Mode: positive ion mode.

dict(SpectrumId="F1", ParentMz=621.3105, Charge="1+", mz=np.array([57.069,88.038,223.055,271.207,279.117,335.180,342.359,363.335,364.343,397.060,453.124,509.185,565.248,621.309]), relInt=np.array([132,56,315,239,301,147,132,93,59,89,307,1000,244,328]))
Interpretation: Ion C33H51O7P2+, likely [M+H]+ of C33H50O7P2; structure open. Retention time: 17.5 min.
Chance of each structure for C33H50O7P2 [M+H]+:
  30% CC(C)(C)c1ccc(OP2OCC3(CO2)COP(=O)(Oc2ccc(C(C)(C)C)cc2C(C)(C)C)OC3)c(C(C)(C)C)c1
  4% CC(C)(C)c1ccc(OP2(=O)OCC3(CO2)COP(=O)(c2ccc(C(C)(C)C)cc2C(C)(C)C)OC3)c(C(C)(C)C)c1 (in silico)
  66% not listed
Peak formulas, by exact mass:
  621.309 = C33H51O7P2+ precursor
  565.248 = C29H43O7P2+ (C4H8 lost)
  509.185 = C25H35O7P2+
  453.124 = C21H27O7P2+
  397.060 = C17H19O7P2+
  279.117 = C22H15+
  271.207 = C19H27O+
  57.069 = C4H9+

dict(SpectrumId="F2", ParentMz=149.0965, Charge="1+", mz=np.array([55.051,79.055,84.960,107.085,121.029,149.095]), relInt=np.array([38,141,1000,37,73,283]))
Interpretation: Ion formula probably C10H13O+. Possibly formed in the source. Some main peaks are unassigned, so the spectrum may be mixed. Retention time: 17.1 min.

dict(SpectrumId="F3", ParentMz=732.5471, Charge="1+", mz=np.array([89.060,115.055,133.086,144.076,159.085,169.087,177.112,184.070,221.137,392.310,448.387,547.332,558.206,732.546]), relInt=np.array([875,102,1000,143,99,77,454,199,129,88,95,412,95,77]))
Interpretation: Ion C36H78NO13+, likely [M+NH4]+ of C36H74O13; structure open. Retention time: 17.4 min.
Chance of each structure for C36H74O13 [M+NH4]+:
  43% CCCCCCCCCCCCOCCOCCOCCOCCOCCOCCOCCOCCOCCOCCOCCOCCO
  57% not listed
Peak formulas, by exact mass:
  732.546 = C36H78NO13+ precursor
  547.332 = C24H51O13+
  221.137 = C10H21O5+
  177.112 = C8H17O4+
  169.087 = C9H13O3+
  133.086 = C6H13O3+
  115.055 = C9H7+
  89.060 = C4H9O2+

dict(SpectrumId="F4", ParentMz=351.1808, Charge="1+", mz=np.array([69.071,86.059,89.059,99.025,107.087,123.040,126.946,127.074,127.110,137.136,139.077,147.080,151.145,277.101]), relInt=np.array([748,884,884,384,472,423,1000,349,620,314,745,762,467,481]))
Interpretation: No confident match or formula. Retention time: 17.1 min.

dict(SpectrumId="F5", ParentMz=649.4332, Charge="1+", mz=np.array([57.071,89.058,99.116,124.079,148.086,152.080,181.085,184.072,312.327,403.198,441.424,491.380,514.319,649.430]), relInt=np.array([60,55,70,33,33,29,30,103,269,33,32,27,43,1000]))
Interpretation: No confident match or formula. Retention time: 16.9 min.

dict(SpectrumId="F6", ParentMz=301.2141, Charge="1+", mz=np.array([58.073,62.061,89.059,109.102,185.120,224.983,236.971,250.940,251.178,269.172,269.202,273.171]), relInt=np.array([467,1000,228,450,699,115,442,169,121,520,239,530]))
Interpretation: No annotation. Retention time: 17.8 min.

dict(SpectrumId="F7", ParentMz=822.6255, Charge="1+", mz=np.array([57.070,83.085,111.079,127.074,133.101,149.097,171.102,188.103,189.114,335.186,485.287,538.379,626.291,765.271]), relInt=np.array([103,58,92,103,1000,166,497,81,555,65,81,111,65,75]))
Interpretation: Not annotated. Retention time: 17.1 min.

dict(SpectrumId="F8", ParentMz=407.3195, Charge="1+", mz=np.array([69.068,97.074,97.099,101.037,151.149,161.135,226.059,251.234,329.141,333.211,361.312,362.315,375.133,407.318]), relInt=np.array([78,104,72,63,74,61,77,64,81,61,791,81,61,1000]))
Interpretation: Mass differences fit CH2O2 to 361.312. Retention time: 16.9 min.

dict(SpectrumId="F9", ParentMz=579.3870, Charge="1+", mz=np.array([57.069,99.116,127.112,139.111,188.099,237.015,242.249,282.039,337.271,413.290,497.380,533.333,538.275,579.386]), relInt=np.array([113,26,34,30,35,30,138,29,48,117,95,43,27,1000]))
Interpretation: No confident match or formula. Retention time: 17.1 min.

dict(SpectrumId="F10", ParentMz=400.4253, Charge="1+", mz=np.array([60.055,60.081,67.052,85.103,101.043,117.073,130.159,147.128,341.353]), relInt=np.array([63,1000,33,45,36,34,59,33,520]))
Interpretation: Mass differences fit C3H9N to 341.353. Ranked ion formulas (unconfirmed): C24H54N3O+ (score 0.22, explains 57%). Retention time: 17.4 min.

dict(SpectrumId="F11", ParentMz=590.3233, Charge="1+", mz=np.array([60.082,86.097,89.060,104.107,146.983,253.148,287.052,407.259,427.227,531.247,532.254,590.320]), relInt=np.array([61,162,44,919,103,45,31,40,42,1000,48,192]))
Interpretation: A weak lead: LPC 22:6, C30H50NO7P, [M+Na]+. Retention time: 17.2 min.
Peak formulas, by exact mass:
  590.320 = C30H50NNaO7P+ precursor
  531.247 = C27H41NaO7P+ (C3H9N lost)
  104.107 = C5H14NO+
  86.097 = C5H12N+
  60.082 = C3H10N+

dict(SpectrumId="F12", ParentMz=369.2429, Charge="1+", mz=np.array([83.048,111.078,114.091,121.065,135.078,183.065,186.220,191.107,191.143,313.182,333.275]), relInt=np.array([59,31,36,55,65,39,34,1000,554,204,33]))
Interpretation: Ion C24H33O3+, likely [M+H]+ of C24H32O3; structure open. Retention time: 17.0 min.
Peak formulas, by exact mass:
  313.182 = C20H25O3+ (C4H8 lost)
  191.143 = C13H19O+
  191.107 = C12H15O2+
  135.078 = C9H11O+
  121.065 = C8H9O+
  83.048 = C5H7O+

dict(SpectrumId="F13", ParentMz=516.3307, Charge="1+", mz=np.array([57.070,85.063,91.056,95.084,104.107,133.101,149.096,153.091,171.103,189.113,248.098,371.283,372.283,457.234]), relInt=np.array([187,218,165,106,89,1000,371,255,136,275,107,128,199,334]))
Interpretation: Ion formula probably C30H46NO6+. This scan alone may not settle the call. Retention time: 17.1 min.
Peak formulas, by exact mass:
  189.113 = C9H17O4+
  153.091 = C9H13O2+
  149.096 = C10H13O+
  133.101 = C10H13+
  95.084 = C7H11+
  91.056 = C7H7+
  85.063 = C5H9O+
  57.070 = C4H9+

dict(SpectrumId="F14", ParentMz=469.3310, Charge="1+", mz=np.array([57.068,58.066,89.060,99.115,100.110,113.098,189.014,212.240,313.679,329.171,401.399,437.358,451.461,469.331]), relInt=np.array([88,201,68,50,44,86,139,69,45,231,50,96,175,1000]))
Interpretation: Unknown. Retention time: 17.8 min.

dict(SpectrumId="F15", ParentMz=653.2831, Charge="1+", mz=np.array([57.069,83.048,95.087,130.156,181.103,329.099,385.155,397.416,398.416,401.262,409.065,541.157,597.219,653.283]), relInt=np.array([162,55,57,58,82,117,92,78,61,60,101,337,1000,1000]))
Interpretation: Mass differences fit C4H8 to 597.219. Ranked ion formulas (unconfirmed): C36H40F3N2O6+ (score 0.31, explains 77%). Retention time: 16.8 min.

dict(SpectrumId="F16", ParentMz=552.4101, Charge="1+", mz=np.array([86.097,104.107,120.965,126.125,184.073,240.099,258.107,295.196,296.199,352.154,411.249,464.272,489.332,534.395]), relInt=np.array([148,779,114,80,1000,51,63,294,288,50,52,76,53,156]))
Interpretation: Mass differences fit H2O to 534.395. Retention time: 17.3 min.

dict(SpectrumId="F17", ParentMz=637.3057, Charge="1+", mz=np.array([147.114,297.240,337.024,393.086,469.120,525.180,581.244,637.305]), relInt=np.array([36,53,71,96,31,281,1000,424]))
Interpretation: Ion formula probably C33H51O8P2+. Another ion of the same compound would help confirm this. Retention time: 17.5 min.
Peak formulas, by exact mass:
  637.305 = C33H51O8P2+ precursor
  581.244 = C29H43O8P2+ (C4H8 lost)
  525.180 = C25H35O8P2+
  393.086 = C15H23O8P2+
  297.240 = C18H33O3+

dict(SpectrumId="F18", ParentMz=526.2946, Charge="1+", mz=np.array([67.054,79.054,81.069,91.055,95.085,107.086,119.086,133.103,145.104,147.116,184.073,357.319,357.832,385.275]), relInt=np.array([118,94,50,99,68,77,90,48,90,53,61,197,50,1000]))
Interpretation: Ion formula probably C27H45NO7P+. Likely class: Glycerophospholipids. Retention time: 17.0 min.
Peak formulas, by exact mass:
  385.275 = C25H37O3+
  147.116 = C11H15+
  119.086 = C9H11+
  107.086 = C8H11+
  95.085 = C7H11+
  91.055 = C7H7+
  81.069 = C6H9+
  79.054 = C6H7+
  67.054 = C5H7+

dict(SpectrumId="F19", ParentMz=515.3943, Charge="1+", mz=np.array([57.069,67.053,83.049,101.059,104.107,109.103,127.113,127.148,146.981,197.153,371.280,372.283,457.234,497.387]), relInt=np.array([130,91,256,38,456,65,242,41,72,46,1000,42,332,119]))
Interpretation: Ion formula probably C29H55O7+. Retention time: 17.0 min.
Chance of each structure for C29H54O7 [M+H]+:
  13% CCCCCCCC(=O)OCC(CO)(COC(=O)CCCCCCC)COC(=O)CCCCCCC
  87% not listed
Peak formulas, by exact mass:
  497.387 = C29H53O6+ (H2O lost)
  371.280 = C21H39O5+
  197.153 = C12H21O2+
  127.148 = C9H19+
  127.113 = C8H15O+
  83.049 = C5H7O+
  67.053 = C5H7+
  57.069 = C4H9+

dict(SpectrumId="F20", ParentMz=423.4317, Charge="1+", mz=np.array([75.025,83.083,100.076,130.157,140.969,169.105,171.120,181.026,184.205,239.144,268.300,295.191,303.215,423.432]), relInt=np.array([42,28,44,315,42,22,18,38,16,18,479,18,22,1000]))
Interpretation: Ion C27H55N2O+, likely [M+H]+ of C27H54N2O; structure open. This scan alone may not settle the call. Retention time: 17.7 min.
Chance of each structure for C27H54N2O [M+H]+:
  18% CCCCCCCCC=CCCCCCCCCNC(=O)NCCCCCCCC (in silico)
  82% not listed
Peak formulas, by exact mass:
  423.432 = C27H55N2O+ precursor
  268.300 = C18H38N+
  130.157 = C8H20N+
  100.076 = C5H10NO+

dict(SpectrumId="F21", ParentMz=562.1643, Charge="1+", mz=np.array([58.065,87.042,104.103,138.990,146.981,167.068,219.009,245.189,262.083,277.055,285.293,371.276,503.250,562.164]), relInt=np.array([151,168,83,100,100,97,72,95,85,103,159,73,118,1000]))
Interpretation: Unknown. Retention time: 17.4 min.

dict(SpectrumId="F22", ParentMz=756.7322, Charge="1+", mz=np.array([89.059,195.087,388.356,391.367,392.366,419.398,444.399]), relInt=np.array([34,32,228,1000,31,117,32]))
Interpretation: Ranked ion formulas (unconfirmed): C49H94N3O2+ (score 0.57, explains 68%). If C49H94N3O2+: main product ions: 419.398 C27H51N2O+, 391.367 C25H47N2O+, 388.356 C26H46NO+. Retention time: 17.8 min.

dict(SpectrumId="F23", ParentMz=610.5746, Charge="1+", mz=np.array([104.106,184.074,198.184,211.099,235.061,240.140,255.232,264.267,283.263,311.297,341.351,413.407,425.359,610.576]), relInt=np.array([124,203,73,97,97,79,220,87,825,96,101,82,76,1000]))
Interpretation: Ion formula probably C38H76NO4+. Retention time: 17.4 min.
Chance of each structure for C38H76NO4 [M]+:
  14% bis(2-hexadecanoyloxyethyl)-dimethylazanium, CCCCCCCCCCCCCCCC(=O)OCC[N+](C)(C)CCOC(=O)CCCCCCCCCCCCCCC
  86% not listed
Peak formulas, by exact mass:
  610.576 = C38H76NO4+ precursor
  425.359 = C26H49O4+
  311.297 = C20H39O2+
  283.263 = C18H35O2+
  264.267 = C18H34N+
  255.232 = C16H31O2+
  198.184 = C12H24NO+
  104.106 = C5H14NO+

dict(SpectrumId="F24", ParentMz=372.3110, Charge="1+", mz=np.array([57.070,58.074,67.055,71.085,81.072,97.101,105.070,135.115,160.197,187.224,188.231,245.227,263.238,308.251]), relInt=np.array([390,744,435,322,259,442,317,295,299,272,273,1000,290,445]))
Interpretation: Ion C21H42NO4+, likely [M+NH4]+ of C21H38O4; structure open. This scan alone may not settle the call. Retention time: 17.7 min.
Peak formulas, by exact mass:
  263.238 = C18H31O+
  245.227 = C18H29+
  135.115 = C10H15+
  105.070 = C8H9+
  97.101 = C7H13+
  71.085 = C5H11+
  67.055 = C5H7+
  57.070 = C4H9+

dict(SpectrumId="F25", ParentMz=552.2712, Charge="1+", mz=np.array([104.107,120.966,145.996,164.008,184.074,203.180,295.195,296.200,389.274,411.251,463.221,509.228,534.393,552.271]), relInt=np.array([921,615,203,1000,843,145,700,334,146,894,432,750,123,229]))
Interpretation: Ion formula probably C26H44NNaO8P+. Likely class: Glycerophospholipids. This scan alone may not settle the call. Retention time: 17.2 min.
Peak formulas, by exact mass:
  552.271 = C26H44NNaO8P+ precursor
  509.228 = C24H39NaO8P+ (C2H5N lost)
  203.180 = C15H23+
  164.008 = C2H8NNaO4P+
  145.996 = C2H6NNaO3P+
  104.107 = C5H14NO+

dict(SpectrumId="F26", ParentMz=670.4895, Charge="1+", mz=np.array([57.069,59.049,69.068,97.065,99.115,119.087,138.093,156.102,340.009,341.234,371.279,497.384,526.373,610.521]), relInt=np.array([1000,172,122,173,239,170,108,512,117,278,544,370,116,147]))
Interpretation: No confident match or formula. Retention time: 17.3 min.

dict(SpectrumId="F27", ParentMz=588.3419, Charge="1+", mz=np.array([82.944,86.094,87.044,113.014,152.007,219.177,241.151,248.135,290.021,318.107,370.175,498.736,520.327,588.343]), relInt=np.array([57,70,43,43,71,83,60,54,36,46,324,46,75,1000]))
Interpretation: Unassigned. Retention time: 17.4 min.

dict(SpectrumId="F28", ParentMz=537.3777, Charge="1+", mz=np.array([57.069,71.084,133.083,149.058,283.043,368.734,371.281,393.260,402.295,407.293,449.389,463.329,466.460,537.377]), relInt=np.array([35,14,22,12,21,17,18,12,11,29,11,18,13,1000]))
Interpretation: Ion formula probably C29H54NaO7+. Another ion of the same compound would help confirm this. Retention time: 17.0 min.

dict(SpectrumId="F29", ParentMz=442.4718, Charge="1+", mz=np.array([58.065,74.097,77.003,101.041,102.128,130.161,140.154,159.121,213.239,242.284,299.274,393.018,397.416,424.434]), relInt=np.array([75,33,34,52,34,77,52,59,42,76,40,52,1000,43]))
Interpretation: Ion formula probably C27H60N3O+. Another ion of the same compound would help confirm this. Retention time: 16.9 min.
Peak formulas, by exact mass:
  397.416 = C25H53N2O+ (C2H7N lost)
  242.284 = C16H36N+
  58.065 = C3H8N+

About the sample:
Organism: Mus musculus
MS platform: 6545 Q-TOF LC/MS
Sample: treatment: LPS ARDS plus IL4 engineered EVs; extract: chloroform-methanol-water (1:3:1); material: bronchoalveolar lavage fluid; latitude and longitude as deposited: 40.00 N, 83.02 W; health: ARDS model
Study: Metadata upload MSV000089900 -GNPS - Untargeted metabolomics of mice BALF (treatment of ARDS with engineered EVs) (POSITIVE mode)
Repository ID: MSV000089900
